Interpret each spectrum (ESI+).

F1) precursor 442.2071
strong (>30%): 343.1544 [C20H23O5+ loss of CH9NO4] 361.1277 361.1652 [C20H25O6+ loss of CH7NO3] 371.1495 [C21H23O6+ loss of H9NO3] 379.1382 389.1211 389.1601 [C21H25O7+ loss of 2 H2O + NH3] 407.1326 407.1717 [C21H27O8+ loss of H2O + NH3] 425.1338
Assignment: Ion C21H32NO9+, likely [M+NH4]+ of C21H28O9; structure open. Confidence 0.92. Eluted at 4.9 min.

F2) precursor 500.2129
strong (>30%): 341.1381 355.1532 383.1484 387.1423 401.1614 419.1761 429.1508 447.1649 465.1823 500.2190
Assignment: Ion C23H34NO11+, likely [M+NH4]+ of C23H30O11; structure open. Eluted at 4.9 min.

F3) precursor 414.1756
strong (>30%): 89.0602 [C4H9O2+] 115.0757 [C6H11O2+] 133.0860 [C6H13O3+] 141.0911 [C8H13O2+] 333.1336 [C18H21O6+ loss of CH7NO3] 351.1441 [C18H23O7+ loss of CH5NO2] 361.1281 379.1386 379.1770 397.1474
Assignment: Ion C19H28NO9+, likely [M+NH4]+ of C19H24O9; structure open. Confidence 0.97. Eluted at 5.0 min.

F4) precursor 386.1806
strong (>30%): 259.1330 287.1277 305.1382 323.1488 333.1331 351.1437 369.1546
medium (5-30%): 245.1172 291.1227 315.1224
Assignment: Ion C18H28NO8+, likely [M+NH4]+ of C18H24O8; structure open. Eluted at 4.9 min.

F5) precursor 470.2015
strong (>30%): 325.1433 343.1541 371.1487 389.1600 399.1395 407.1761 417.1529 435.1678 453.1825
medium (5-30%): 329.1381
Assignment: Ion C22H32NO10+, likely [M+NH4]+ of C22H28O10; structure open. Eluted at 4.9 min.

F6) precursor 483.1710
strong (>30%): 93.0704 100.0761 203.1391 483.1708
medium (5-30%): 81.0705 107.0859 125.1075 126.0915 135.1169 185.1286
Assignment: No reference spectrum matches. Formula candidates: C22H32N2O6PS+ (score 0.68, explains 89%). Top candidate: [M+H]+ of C22H31N2O6PS. If C22H32N2O6PS+: peaks explained: 203.1391 C9H19N2O3+, 185.1286 C9H17N2O2+, 135.1169 C10H15+, 126.0915 C7H12NO+, 125.1075 C7H13N2+, 107.0859 C8H11+, 100.0761 C5H10NO+, 93.0704 C7H9+, 81.0705 C6H9+. Eluted at 5.0 min.

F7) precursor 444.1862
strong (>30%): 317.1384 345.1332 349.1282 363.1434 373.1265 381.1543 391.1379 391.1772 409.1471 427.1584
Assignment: Ion C20H30NO10+, likely [M+NH4]+ of C20H26O10; structure open. Eluted at 5.0 min.

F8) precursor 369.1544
strong (>30%): 245.1174 [C15H17O3+] 259.1327 287.1277 291.1229 [C16H19O5+ loss of C2H6O3] 305.1383 333.1333 [C18H21O6+ loss of 2 H2O] 334.1343 351.1444 [C18H23O7+ loss of H2O] 352.1446 352.1818
Assignment: Ion C18H25O8+, likely [M+H]+ of C18H24O8; structure open. Confidence 0.96. Eluted at 5.0 min.

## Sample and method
Source given for the study: environmental samples
Instrument: Q Exactive
Preparation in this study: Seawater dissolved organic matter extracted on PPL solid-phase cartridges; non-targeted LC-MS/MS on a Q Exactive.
Extract: PPL solid-phase extraction
Material: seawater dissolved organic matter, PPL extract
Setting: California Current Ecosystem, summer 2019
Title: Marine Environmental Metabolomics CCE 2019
